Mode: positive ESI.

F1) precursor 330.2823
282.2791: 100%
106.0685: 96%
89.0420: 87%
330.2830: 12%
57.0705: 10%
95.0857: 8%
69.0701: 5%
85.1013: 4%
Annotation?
Formula candidates: C19H40NOS+, score 0.78. The first would be C19H39NOS as [M+H]+. Under C19H40NOS+: assigned ions: 282.2791 C18H36NO+, 106.0685 C4H12NS+, 95.0857 C7H11+, 89.0420 C4H9S+, 85.1013 C6H13+, 69.0701 C5H9+, 57.0705 C4H9+. Mass differences fit CH4S to 282.2791. Retention 484 s.

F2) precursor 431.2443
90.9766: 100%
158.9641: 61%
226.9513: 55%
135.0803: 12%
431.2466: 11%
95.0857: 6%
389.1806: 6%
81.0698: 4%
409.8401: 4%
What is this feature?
Low-mass fragments fit 135.0803 C9H11O+, 95.0857 C7H11+. Retention 485 s.

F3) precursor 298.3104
298.3106: 100% <C19H40NO+ (precursor)>
242.2480: 12% <C15H32NO+ loss of C4H8>
228.2322: 10% <C14H30NO+ loss of C5H10>
57.0704: 3% <C4H9+>
88.0757: 3% <C4H10NO+>
102.0914: 2% <C5H12NO+ loss of C14H28>
267.2202: 2%
152.0380: 2%
164.0775: 2%
238.9092: 2%
259.2698: 2%
145.0477: 1%
160.9640: 1%
What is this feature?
Tentatively Hexadecanoic acid propylamide, CCCCCCCCCCCCCCCC(=O)NCCC or a related isomer (C19H39NO, [M+H]+). (p = 0.51). Retention 493 s.

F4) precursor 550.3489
550.3488: 100% <C32H49NNaO5+ (precursor)>
419.2922: 30% <C27H40NaO2+ loss of C5H9NO3>
57.0704: 12% <C4H9+>
71.0859: 9% <C5H11+>
398.1354: 7%
322.1524: 7%
85.1012: 7% <C6H13+>
51.9941: 5% <C3O+•>
Annotation?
Ion formula probably C32H49NNaO5+. Another ion of the same compound would help confirm this. (p = 0.88). Retention 509 s.

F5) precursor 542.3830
104.0705: 100% <C4H10NO2+>
524.3724: 22% <C33H50NO4+ loss of H2O>
86.0601: 19% <C4H8NO+>
174.0756: 16% <C7H12NO4+>
353.3209: 15% <C26H41+ loss of C7H11NO5>
410.3422: 15% <C28H44NO+ loss of C5H8O4>
56.0499: 9% <C3H6N+>
162.0762: 8% <C6H12NO4+>
514.3891: 7% <C32H52NO4+ loss of CO>
174.0901: 7%
369.3169: 6%
272.9927: 5%
146.9237: 5%
389.2942: 5%
What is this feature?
Ion formula probably C33H52NO5+. (p = 0.73). Retention 526 s.

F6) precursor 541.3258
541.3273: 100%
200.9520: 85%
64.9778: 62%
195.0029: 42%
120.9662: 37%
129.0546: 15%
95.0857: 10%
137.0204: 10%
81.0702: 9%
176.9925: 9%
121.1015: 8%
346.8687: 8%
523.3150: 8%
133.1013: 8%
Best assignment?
Low-mass fragments fit 133.1013 C10H13+, 129.0546 C6H9O3+, 121.1015 C9H13+, 95.0857 C7H11+, 81.0702 C6H9+. Retention 527 s.

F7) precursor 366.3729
366.3726: 100% <C24H48NO+ (precursor)>
88.1120: 40% <C5H14N+>
71.0858: 21% <C5H11+>
57.0704: 8% <C4H9+>
69.0701: 6% <C5H9+>
90.9375: 5%
208.0018: 5%
62.8998: 5%
83.0184: 5%
72.0769: 4%
What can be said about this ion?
C24H48NO+; most likely C24H47NO as [M+H]+. No structure assigned. Likely class: Fatty Acyls. (p = 0.87). Retention 558 s.
Chance of each structure for C24H47NO [M+H]+: 28% amylamine-C19:1, CCCCCCCCC=CCCCCCCCCC(=O)NCCCCC; 72% not listed

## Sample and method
Source given for the study: environmental samples
MS platform: Q Exactive
Method: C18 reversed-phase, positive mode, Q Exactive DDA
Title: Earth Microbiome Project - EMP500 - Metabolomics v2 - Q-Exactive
